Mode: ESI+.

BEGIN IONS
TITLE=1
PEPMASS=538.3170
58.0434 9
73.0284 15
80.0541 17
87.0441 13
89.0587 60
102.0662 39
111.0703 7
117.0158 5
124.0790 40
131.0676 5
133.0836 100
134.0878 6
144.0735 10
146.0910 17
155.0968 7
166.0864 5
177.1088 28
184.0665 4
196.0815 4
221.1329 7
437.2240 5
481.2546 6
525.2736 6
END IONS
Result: Small ions: 102.0662 C3H8N3O+, 87.0441 C4H7O2+, 73.0284 C3H5O2+. No confident formula. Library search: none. Retention 307 s.

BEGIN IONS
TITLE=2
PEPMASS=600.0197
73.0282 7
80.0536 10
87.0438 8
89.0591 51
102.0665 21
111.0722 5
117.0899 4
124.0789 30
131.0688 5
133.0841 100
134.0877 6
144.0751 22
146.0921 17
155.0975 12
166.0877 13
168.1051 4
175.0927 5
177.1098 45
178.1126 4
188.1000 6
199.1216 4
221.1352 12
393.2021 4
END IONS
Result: Small ions: 102.0665 C3H8N3O+, 73.0282 C3H5O2+. No confident formula. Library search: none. Retention 297 s.

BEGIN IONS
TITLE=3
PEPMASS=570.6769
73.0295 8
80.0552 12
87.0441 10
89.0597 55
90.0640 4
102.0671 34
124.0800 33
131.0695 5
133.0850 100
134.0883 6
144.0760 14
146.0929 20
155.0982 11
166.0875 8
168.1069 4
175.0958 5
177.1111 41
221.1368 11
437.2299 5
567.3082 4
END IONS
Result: Small ions: 146.0929 C5H12N3O2+, 102.0671 C3H8N3O+, 89.0597 C4H9O2+, 87.0441 C4H7O2+, 73.0295 C3H5O2+. Possible markers: 89.0597 (polyethylene glycol unit). No confident formula. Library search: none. Retention 296 s.

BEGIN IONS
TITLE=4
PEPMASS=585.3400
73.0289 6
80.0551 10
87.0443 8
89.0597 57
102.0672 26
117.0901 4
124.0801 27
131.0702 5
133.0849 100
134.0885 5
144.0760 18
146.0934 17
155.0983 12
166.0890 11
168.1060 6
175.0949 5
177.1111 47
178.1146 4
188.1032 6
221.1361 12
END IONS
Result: Small ions: 146.0934 C5H12N3O2+, 89.0597 C4H9O2+, 87.0443 C4H7O2+, 73.0289 C3H5O2+. Possible markers: 89.0597 (polyethylene glycol unit). No confident formula. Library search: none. Retention 296 s.

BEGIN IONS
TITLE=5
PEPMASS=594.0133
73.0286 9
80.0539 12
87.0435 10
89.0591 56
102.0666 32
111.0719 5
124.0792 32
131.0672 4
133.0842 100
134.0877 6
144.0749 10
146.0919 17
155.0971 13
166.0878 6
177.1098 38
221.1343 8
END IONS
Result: Small ions: 102.0666 C3H8N3O+, 73.0286 C3H5O2+. No confident formula. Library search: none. Retention 297 s.

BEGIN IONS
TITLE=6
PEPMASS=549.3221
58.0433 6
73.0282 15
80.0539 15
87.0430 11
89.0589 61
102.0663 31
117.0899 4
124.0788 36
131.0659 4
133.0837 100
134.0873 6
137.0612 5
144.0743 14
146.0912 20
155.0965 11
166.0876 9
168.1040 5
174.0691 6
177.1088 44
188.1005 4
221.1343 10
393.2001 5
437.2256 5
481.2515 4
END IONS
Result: Small ions: 102.0663 C3H8N3O+, 73.0282 C3H5O2+. No confident formula. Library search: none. Retention 307 s.

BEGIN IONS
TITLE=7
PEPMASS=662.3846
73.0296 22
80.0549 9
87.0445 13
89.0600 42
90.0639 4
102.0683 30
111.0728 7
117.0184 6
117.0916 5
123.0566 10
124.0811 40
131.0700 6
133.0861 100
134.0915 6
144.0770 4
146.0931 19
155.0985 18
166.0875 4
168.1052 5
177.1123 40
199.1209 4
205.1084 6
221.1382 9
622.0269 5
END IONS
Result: Small ions: 146.0931 C5H12N3O2+, 123.0566 C6H7N2O+, 89.0600 C4H9O2+, 87.0445 C4H7O2+, 73.0296 C3H5O2+. Possible markers: 89.0600 (polyethylene glycol unit). No confident formula. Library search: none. Retention 295 s.

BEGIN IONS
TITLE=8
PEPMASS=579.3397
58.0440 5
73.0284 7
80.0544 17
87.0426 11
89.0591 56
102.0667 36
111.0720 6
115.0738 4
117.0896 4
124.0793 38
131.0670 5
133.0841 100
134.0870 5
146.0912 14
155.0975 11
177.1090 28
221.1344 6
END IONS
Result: Small ions: 102.0667 C3H8N3O+, 73.0284 C3H5O2+. No confident formula. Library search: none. Retention 297 s.

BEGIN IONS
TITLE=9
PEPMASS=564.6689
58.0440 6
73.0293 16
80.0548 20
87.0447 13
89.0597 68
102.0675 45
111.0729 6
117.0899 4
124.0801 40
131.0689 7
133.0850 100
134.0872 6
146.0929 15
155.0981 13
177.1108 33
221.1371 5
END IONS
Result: Small ions: 146.0929 C5H12N3O2+, 89.0597 C4H9O2+, 87.0447 C4H7O2+, 73.0293 C3H5O2+. Possible markers: 89.0597 (polyethylene glycol unit). No confident formula. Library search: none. Retention 295 s.

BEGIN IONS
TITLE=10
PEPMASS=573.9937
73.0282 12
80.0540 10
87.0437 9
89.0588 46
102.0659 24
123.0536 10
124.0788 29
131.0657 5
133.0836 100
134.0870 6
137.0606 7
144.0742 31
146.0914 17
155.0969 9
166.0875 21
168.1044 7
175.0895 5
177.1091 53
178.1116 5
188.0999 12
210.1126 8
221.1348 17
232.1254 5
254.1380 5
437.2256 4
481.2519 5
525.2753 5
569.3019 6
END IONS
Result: Small ions: 168.1044 C9H14NO2+, 73.0282 C3H5O2+. No confident formula. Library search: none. Retention 308 s.

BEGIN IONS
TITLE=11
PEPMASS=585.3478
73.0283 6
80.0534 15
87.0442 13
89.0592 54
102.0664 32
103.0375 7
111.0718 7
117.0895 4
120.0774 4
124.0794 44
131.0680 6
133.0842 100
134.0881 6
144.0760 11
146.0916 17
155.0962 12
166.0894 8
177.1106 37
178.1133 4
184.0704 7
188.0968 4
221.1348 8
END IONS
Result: Best ion formula, uncertain: C34H49O8+. The call may need more than this one scan. Some main peaks are unassigned, so the spectrum may be mixed. Retention 298 s.

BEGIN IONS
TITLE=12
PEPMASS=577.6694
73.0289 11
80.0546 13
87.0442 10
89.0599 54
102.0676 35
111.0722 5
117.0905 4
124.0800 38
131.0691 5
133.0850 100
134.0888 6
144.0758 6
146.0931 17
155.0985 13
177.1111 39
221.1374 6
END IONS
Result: Small ions: 146.0931 C5H12N3O2+, 89.0599 C4H9O2+, 87.0442 C4H7O2+, 73.0289 C3H5O2+. Possible markers: 89.0599 (polyethylene glycol unit). No confident formula. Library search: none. Retention 296 s.

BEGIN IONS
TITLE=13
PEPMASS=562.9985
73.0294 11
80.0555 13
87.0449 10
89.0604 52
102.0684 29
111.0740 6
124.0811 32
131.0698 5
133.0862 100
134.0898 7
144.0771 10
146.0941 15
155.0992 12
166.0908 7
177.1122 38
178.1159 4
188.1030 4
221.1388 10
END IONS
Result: Small ions: 89.0604 C4H9O2+, 87.0449 C4H7O2+, 73.0294 C3H5O2+. Possible markers: 89.0604 (polyethylene glycol unit). No confident formula. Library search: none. Retention 294 s.

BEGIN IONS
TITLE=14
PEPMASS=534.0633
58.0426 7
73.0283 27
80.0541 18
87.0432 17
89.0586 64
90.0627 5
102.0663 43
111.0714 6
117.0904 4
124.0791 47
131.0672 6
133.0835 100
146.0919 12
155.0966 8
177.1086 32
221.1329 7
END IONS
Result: Small ions: 102.0663 C3H8N3O+, 73.0283 C3H5O2+. No confident formula. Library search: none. Retention 307 s.

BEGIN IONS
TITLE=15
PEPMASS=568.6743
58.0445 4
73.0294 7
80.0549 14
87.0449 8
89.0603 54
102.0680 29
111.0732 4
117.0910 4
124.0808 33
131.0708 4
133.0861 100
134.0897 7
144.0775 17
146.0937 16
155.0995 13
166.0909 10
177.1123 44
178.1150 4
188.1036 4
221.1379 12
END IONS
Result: Small ions: 146.0937 C5H12N3O2+, 144.0775 C5H10N3O2+, 89.0603 C4H9O2+, 87.0449 C4H7O2+, 73.0294 C3H5O2+. Possible markers: 89.0603 (polyethylene glycol unit). No confident formula. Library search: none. Retention 294 s.

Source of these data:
Source given for the study: food metagenome
Acquired on: maXis
Preparation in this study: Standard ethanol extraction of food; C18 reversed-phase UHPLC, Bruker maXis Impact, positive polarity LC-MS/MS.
Material: food
Method: C18 RP-UHPLC, positive polarity, maXis Impact
Extract: ethanol
Title: GFOP - Food - Plate9 complex
Repository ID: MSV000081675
